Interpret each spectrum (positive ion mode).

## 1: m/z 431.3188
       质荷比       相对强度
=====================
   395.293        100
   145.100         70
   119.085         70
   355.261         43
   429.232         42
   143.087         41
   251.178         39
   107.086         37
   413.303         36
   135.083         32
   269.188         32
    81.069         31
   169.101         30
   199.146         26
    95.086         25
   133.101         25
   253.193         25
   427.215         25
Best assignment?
Composition C27H43O4+; not identified further. Class: Steroids and steroid derivatives. A better scan would help confirm this. Retention time: 5.8 min.
Annotated peaks: 81.069: C6H9+; 95.086: C7H11+; 107.086: C8H11+; 119.085: C9H11+; 133.101: C10H13+; 145.100: C11H13+; 169.101: C13H13+; 355.261: C24H35O2+; 395.293: C27H39O2+; 413.303: C27H41O3+

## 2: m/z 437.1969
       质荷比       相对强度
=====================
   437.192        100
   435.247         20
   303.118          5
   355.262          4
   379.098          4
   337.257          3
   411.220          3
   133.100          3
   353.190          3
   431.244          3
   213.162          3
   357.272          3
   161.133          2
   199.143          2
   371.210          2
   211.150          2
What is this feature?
Best ion formula, uncertain: C24H30NaO6+. A better scan would help confirm this. Retention time: 5.8 min.

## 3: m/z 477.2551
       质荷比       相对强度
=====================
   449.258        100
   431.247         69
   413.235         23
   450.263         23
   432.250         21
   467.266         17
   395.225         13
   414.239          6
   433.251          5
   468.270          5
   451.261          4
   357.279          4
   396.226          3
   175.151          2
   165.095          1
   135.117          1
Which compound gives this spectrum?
Mass differences fit CH2O2 to 431.247, CH2O2 + H2O to 413.235. Retention time: 5.9 min.

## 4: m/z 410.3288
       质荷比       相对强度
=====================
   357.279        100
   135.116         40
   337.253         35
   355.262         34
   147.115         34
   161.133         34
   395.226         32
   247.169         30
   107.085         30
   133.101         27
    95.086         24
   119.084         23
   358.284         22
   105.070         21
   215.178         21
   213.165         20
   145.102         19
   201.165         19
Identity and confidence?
[M+NH4]+ of C24H40O4; probably Deoxycholic acid, CC(CCC(=O)O)C1CCC2C3CCC4CC(O)CCC4(C)C3CC(O)C12C or a near isomer. Retention time: 6.1 min.

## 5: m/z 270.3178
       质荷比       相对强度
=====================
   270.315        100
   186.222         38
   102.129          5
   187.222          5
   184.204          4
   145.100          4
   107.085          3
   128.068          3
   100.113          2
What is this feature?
Composition C18H40N+; not identified further. Class: Organonitrogen compounds. A better scan would help confirm this. Retention time: 6.1 min.
Annotated peaks: 186.222: C12H28N+; 270.315: C18H40N+ precursor

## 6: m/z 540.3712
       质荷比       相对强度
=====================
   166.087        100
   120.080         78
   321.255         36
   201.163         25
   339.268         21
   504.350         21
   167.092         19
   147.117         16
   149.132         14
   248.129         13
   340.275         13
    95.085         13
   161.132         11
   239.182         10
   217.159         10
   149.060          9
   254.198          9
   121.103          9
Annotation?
Tentatively Phe-DCA, CC(CCC(=O)NC(Cc1ccccc1)C(=O)O)C1CCC2C3CCC4CC(O)CCC4(C)C3CC(O)C12C (C33H49NO5, [M+H]+). Class: Steroids and steroid derivatives. Retention time: 6.2 min.
Ranked candidates for C33H49NO5 [M+H]+: Phe-DCA, CC(CCC(=O)NC(Cc1ccccc1)C(=O)O)C1CCC2C3CCC4CC(O)CCC4(C)C3CC(O)C12C (0.68); Phenylalanine conjugated chenodeoxycholic acid, CC(CCC(=O)NC(Cc1ccccc1)C(=O)O)C1CCC2C3C(O)CC4CC(O)CCC4(C)C3CCC12C (0.04); not listed (0.28)
Annotated peaks: 95.085: C7H11+; 120.080: C8H10N+; 147.117: C11H15+; 149.060: C9H9O2+; 149.132: C11H17+; 161.132: C12H17+; 166.087: C9H12NO2+; 201.163: C15H21+; 248.129: C14H18NO3+; 339.268: C24H35O+; 340.275: C24H36O+•

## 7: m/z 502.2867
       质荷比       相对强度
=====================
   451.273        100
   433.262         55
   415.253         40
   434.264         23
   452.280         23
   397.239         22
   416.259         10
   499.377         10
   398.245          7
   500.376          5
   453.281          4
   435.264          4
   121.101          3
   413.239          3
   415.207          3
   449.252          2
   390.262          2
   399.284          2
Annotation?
Ranked ion formulas (unconfirmed): C25H44NO7S+, score 0.33. Retention time: 7.0 min.

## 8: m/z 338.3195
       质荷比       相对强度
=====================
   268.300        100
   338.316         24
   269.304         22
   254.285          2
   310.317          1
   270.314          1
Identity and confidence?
Ranked ion formulas (unconfirmed): C20H40N3O+, score 0.31. Retention time: 7.1 min.

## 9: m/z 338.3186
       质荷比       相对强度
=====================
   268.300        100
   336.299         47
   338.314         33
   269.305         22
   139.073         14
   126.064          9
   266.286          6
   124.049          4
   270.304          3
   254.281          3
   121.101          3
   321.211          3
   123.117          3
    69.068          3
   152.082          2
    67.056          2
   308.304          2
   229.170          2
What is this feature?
Ranked ion formulas (unconfirmed): C20H40N3O+, score 0.41. Retention time: 7.1 min.

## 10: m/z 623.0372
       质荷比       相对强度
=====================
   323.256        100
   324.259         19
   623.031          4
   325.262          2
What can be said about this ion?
Likely inorganic or metal-containing ion. A better scan would help confirm this. Retention time: 7.2 min.

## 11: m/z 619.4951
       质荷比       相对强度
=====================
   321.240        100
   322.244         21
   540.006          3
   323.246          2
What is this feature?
Best ion formula, uncertain: C36H68NaO6+. Retention time: 7.4 min.
Annotated peaks: 321.240: C18H34NaO3+

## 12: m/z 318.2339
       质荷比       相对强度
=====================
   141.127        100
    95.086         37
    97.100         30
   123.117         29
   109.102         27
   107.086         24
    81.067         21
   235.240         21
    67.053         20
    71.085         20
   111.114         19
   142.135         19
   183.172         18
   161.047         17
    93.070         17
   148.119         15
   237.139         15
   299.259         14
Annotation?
Low-mass fragments fit 107.086 C8H11+, 93.070 C7H9+. Retention time: 7.4 min.

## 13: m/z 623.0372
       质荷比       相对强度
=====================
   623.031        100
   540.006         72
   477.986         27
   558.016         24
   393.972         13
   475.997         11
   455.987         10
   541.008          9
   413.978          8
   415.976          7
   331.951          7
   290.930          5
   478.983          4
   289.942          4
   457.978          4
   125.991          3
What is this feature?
Likely inorganic or metal-containing ion. A better scan would help confirm this. Retention time: 7.7 min.

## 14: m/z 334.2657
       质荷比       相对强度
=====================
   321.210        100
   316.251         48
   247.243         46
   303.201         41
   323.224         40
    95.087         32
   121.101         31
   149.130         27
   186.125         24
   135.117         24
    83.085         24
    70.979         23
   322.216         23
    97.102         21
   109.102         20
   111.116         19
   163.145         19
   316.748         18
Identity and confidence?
Low-mass fragments fit 121.101 C9H13+, 111.116 C8H15+, 97.102 C7H13+, 83.085 C6H11+. Retention time: 8.2 min.

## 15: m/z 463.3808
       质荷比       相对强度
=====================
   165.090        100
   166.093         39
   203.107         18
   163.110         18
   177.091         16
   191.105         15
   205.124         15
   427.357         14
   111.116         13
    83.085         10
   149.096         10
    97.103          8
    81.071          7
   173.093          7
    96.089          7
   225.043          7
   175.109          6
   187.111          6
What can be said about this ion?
Ion C29H51O4+, likely [M+H]+ of C29H50O4; structure open. Class: Prenol lipids. Retention time: 8.3 min.
Ranked candidates for C29H50O4 [M+H]+: Cc1c(C)c2c(c(C)c1O)CCC(C)(CCCC(C)CC(O)CC(C)CCCC(C)(C)O)O2 (0.13); Cc1c(C)c2c(c(C)c1O)CCC(C)(CCCC(C)CCCC(C)(O)CCCC(C)(C)O)O2 (0.09); not listed (0.78)
Annotated peaks: 83.085: C6H11+; 149.096: C10H13O+; 163.110: C11H15O+; 165.090: C10H13O2+; 177.091: C11H13O2+; 187.111: C13H15O+; 203.107: C13H15O2+; 427.357: C29H47O2+

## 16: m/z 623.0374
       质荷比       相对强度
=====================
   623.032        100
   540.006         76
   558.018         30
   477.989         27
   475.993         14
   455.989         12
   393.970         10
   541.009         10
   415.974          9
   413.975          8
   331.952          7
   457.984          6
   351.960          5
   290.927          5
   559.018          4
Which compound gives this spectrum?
Likely inorganic or metal-containing ion. A better scan would help confirm this. Retention time: 8.7 min.

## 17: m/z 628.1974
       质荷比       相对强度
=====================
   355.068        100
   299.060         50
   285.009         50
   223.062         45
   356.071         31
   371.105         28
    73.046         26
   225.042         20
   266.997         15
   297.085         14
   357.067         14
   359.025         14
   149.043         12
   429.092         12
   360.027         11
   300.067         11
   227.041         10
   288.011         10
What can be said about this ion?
Likely siloxane background ion. Retention time: 9.0 min.

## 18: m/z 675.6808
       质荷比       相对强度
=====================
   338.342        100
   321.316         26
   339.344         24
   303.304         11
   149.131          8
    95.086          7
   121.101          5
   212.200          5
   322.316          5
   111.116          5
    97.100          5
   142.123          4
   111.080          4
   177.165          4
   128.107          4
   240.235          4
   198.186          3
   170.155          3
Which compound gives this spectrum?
Composition C44H87N2O2+; not identified further. A better scan would help confirm this. Retention time: 9.2 min.
Annotated peaks: 95.086: C7H11+; 121.101: C9H13+; 142.123: C8H16NO+; 149.131: C11H17+; 212.200: C13H26NO+; 303.304: C22H39+; 338.342: C22H44NO+

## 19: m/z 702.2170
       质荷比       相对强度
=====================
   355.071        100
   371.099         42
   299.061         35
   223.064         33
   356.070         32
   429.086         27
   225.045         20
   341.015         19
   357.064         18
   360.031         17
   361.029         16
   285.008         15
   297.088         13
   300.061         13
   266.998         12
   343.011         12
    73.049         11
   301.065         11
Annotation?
Likely siloxane background ion. Retention time: 9.5 min.

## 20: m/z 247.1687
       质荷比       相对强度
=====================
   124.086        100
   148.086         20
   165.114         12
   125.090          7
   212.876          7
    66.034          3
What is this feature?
Best ion formula, uncertain: C12H19N6+. Retention time: 9.7 min.
Annotated peaks: 124.086: C6H10N3+; 148.086: C8H10N3+; 165.114: C8H13N4+

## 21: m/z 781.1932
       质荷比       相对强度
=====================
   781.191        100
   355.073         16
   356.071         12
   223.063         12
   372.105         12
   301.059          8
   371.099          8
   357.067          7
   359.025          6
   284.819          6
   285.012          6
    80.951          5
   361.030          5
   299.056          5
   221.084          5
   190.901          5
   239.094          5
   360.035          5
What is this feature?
Likely siloxane background ion. A better scan would help confirm this. Retention time: 10.0 min.

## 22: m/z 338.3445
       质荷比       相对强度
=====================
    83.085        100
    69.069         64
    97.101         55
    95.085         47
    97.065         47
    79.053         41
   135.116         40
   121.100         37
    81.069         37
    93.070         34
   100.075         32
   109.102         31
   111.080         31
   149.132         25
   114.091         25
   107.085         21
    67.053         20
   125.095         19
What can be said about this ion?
Ion C22H44NO+, likely [M+H]+ of C22H43NO; structure open. Class: Fatty Acyls. Retention time: 10.2 min.
Annotated peaks: 67.053: C5H7+; 69.069: C5H9+; 79.053: C6H7+; 81.069: C6H9+; 83.085: C6H11+; 93.070: C7H9+; 95.085: C7H11+; 97.065: C6H9O+; 97.101: C7H13+; 100.075: C5H10NO+; 107.085: C8H11+; 109.102: C8H13+; 111.080: C7H11O+; 114.091: C6H12NO+; 121.100: C9H13+; 125.095: C8H13O+; 135.116: C10H15+; 149.132: C11H17+

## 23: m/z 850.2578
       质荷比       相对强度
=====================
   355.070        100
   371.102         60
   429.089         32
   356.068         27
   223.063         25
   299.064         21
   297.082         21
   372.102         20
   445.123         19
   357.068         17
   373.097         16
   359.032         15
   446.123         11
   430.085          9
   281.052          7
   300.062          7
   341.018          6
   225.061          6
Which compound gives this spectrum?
Likely siloxane background ion. Retention time: 10.4 min.

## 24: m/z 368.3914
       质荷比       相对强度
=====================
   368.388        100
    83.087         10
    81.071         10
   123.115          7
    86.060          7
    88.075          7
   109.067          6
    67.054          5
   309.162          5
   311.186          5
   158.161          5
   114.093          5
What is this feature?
Best ion formula, uncertain: C24H50NO+. A better scan would help confirm this. Retention time: 10.4 min.

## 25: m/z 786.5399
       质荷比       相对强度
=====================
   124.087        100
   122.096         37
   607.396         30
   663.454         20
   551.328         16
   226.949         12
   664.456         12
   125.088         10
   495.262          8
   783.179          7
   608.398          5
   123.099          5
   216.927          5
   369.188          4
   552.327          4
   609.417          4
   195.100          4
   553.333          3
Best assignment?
Low-mass fragments fit 124.087 C6H10N3+, 122.096 C8H12N+. Retention time: 11.2 min.

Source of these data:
Organism: Homo sapiens
Mass spectrometer: maXis
Preparation in this study: Fecal extracts analysed by C18 reversed-phase UHPLC coupled to a high-resolution Q-Exactive mass spectrometer.
Study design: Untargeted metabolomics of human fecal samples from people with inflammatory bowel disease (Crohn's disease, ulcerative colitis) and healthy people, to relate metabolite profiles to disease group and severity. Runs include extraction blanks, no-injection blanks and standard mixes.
Material: feces
Clinical group: Crohn's disease
Title: IBD Severity Part 2 Human Samples
MassIVE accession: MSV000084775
